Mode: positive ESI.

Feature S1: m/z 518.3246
{(184.0740 100) <C5H15NO4P+> | (104.1089 19) | (518.3261 18) <C26H49NO7P+ (precursor)> | (337.2762 14) <C21H37O3+> | (124.9993 7) | (185.0756 7) | (86.0959 6) <C5H12N+> | (258.1111 5) <C8H21NO6P+> | (95.0878 3) | (500.3138 3) | (335.2604 3) | (146.9803 2) | (105.1103 2) | (186.0796 2)}
ID: C26H49NO7P+; most likely C26H48NO7P as [M+H]+. No structure assigned. (p = 0.87). Eluted at 391 s.

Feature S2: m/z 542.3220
{(146.9823 100) <C2H5NaO4P+> | (337.2747 75) | (483.2483 64) <C23H41NaO7P+ loss of C3H9N> | (542.3223 28) <C26H50NNaO7P+ (precursor)> | (338.2790 19) | (484.2513 16) | (359.2568 9) <C21H36NaO3+> | (86.0972 7) <C5H12N+> | (240.0998 6) | (184.0760 5) <C12H10NO+> | (95.0861 4) | (164.9915 4) | (104.1090 4) | (339.2792 4) | (337.2061 4) | (123.1179 3) | (263.2404 3) | (473.1959 3) | (109.1009 3) | (485.2567 2)}
ID: C26H50NNaO7P+; most likely C26H50NO7P as [M+Na]+. No structure assigned. (p = 1.00). Eluted at 402 s.

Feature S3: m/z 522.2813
{(337.2745 100) <C21H37O3+> | (338.2784 27) | (350.2693 15) <C21H36NO3+> | (173.0214 14) <C3H10O6P+> | (155.0114 13) <C3H8O5P+> | (98.9847 10) <H4O4P+> | (263.2382 9) <C18H31O+> | (88.0398 5) <C3H6NO2+> | (351.2726 5) | (106.0511 4) <C3H8NO3+> | (81.0710 4) <C6H9+> | (95.0863 4) | (245.2275 4) | (109.1006 3) | (133.1023 2) | (260.0547 2) | (339.2802 2) | (147.1158 2) | (184.0724 2)}
ID: Probably LPS 18:2, C24H44NO9P, as [M+H]+. (p = 0.72). Eluted at 398 s.

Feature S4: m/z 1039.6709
{(184.0739 100) <C5H15NO4P+> | (520.3398 64) | (521.3430 18) | (1039.6725 12) <C52H101N2O14P2+ (precursor)> | (542.3207 6) | (185.0777 6) | (522.3460 3)}
ID: Best ion formula, uncertain: C52H101N2O14P2+. Class: Glycerophospholipids. (p = 0.78). Eluted at 403 s.

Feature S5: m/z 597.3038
{(337.2746 100) <C21H37O3+> | (338.2780 26) | (155.0108 11) <C3H8O5P+> | (263.2372 6) <C18H31O+> | (173.0228 5) <C3H10O6P+> | (98.9847 4) | (335.0744 4) | (261.0385 4) | (339.2794 3) | (245.2277 3) | (95.0867 2) | (317.0647 2)}
ID: Tentatively the lipid LPI 18:2 (C27H49O12P, [M+H]+). (p = 0.67). Eluted at 391 s.

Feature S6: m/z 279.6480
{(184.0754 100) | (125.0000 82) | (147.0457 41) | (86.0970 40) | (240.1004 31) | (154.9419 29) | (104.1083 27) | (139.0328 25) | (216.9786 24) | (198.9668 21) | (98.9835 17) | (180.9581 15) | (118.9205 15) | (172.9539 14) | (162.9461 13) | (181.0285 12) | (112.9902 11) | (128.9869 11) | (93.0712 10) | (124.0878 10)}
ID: Formula: undetermined. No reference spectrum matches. Eluted at 403 s.

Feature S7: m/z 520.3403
{(184.0739 100) <C5H15NO4P+> | (104.1081 21) <C5H14NO+> | (520.3395 17) <C26H51NO7P+ (precursor)> | (313.2745 10) <C19H37O3+> | (146.9814 9) | (459.2461 7) | (125.0005 7) <C2H6O4P+> | (185.0769 5) | (86.0975 5) <C5H12N+> | (337.2731 4) | (258.1131 3) | (518.3271 3) | (502.3320 3)}
ID: Tentatively the lipid LPC 18:2 (C26H50NO7P, [M+H]+). (p = 0.54). Eluted at 415 s.

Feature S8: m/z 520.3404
{(184.0738 100) <C5H15NO4P+> | (520.3400 21) <C26H51NO7P+ (precursor)> | (146.9820 20) | (104.1076 19) <C5H14NO+> | (313.2741 19) <C19H37O3+> | (459.2489 15) | (185.0766 6) | (125.0006 6) <C2H6O4P+> | (518.3209 6) | (86.0974 5) <C5H12N+> | (314.2773 5) | (502.3289 4) <C26H49NO6P+ loss of H2O> | (258.1101 4) | (337.2727 4) | (460.2515 3)}
ID: Tentatively the lipid LPC 18:2 (C26H50NO7P, [M+H]+). (p = 0.54). Eluted at 414 s.

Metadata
Source given for the study: food metagenome
MS platform: maXis
Run details: method: C18 reverse phase, positive ESI, maXis Impact HD; extract: ethanol-water (19:1); material: cricket
Project: GFOP - Food - Italy - Italy plate2
Tags: food, Italy
Repository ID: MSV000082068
